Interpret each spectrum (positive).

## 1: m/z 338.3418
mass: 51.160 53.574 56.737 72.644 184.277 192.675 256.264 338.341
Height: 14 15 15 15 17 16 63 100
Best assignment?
The ion is C22H44NO+. This scan alone may not settle the call. It comes off at 5.2 min. CE 30.

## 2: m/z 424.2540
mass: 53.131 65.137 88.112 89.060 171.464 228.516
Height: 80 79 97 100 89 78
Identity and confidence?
Ion formula probably C19H38NO9+. This ion alone may not settle the call. Much of the strong signal is not assigned to this ion. It comes off at 5.2 min. CE 30.

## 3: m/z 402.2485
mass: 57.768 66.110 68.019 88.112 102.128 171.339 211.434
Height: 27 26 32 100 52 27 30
label: - - - [C5H14N+] [C6H16N+] - -
Best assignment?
Ion formula probably C20H36NO7+. This ion alone may not settle the call. Estimated probability 0.63. The spectrum may be mixed. It comes off at 5.2 min. CE 30.

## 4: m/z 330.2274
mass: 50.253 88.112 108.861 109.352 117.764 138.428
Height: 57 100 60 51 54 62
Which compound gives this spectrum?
The ion is C17H32NO5+. This scan alone may not settle the call. Much of the strong signal is not assigned to this ion. The spectrum may be mixed. It comes off at 5.1 min. CE 30.

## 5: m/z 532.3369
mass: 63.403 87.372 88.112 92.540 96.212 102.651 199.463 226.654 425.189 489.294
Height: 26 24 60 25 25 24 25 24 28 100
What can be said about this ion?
Ion formula probably C25H52NNaO7P+. Much of the strong signal is not assigned to this ion. The spectrum may be mixed. It comes off at 5.2 min. CE 30.

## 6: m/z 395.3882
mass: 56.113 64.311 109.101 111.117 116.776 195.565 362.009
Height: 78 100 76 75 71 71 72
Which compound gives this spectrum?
Ion formula probably C26H51O2+. Much of the strong signal is not assigned to this ion. The spectrum may be mixed. It comes off at 5.2 min. CE 30.

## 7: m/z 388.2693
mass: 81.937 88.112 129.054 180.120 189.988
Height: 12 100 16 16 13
label: - - [C6H9O3+] - -
What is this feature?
Ion formula probably C20H38NO6+. This scan alone may not settle the call. Estimated probability 0.88. The spectrum may be mixed. It comes off at 5.1 min. CE 30.

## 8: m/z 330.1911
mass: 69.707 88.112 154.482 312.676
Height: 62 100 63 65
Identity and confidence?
The ion is C16H28NO6+. This scan alone may not settle the call. Much of the strong signal is not assigned to this ion. The spectrum may be mixed. It comes off at 5.2 min. CE 30.

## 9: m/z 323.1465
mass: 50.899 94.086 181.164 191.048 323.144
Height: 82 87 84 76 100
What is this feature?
The ion is C15H24NaO6+. This ion alone may not settle the call. Much of the strong signal is not assigned to this ion. The spectrum may be mixed. It comes off at 5.2 min. CE 30.

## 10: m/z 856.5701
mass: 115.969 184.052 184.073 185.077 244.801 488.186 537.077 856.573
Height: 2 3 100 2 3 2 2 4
label: - - [C5H15NO4P+] - - - - [C46H83NO11P+ (precursor)]
Best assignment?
Ion formula probably C46H83NO11P+. This scan alone may not settle the call. Estimated probability 0.70. It comes off at 5.1 min. CE 30.

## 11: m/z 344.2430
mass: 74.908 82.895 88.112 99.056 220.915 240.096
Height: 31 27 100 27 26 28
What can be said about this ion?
The ion is C18H34NO5+. This scan alone may not settle the call. Much of the strong signal is not assigned to this ion. The spectrum may be mixed. It comes off at 5.2 min. CE 30.

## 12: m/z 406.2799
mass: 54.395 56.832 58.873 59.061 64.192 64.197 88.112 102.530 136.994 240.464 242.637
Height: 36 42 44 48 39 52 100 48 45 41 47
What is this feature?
Ion formula probably C20H40NO7+. This scan alone may not settle the call. Much of the strong signal is not assigned to this ion. The spectrum may be mixed. It comes off at 5.2 min. CE 30.

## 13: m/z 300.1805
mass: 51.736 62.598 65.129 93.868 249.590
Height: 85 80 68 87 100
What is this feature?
Ion formula probably C15H26NO5+. This scan alone may not settle the call. Much of the strong signal is not assigned to this ion. It comes off at 5.2 min. CE 30.

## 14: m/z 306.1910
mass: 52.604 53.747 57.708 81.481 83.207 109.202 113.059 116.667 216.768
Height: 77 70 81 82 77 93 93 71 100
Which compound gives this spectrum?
The ion is C14H28NO6+. This scan alone may not settle the call. Much of the strong signal is not assigned to this ion. It comes off at 5.1 min. CE 30.

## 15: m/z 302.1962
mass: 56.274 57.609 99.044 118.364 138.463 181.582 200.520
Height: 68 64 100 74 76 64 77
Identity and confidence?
The ion is C15H28NO5+. This scan alone may not settle the call. Much of the strong signal is not assigned to this ion. It comes off at 5.1 min. CE 30.

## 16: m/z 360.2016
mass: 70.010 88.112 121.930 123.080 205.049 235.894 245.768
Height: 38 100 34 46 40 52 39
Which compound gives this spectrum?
Ion formula probably C17H30NO7+. This scan alone may not settle the call. Much of the strong signal is not assigned to this ion. The spectrum may be mixed. It comes off at 5.2 min. CE 30.

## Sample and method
Species: Caenorhabditis elegans
Acquired on: Thermo Orbitrap ID-X Tribrid
Material: whole worms (day 1 adults)
Time: day 1 adult
Method: positive mode lipidomics, C18
Genotype: osm-8(dr170) mutant
Medium: NGM plates with OP50, 51 mM NaCl
This injection: sample source: C.Elegans tissue
Project: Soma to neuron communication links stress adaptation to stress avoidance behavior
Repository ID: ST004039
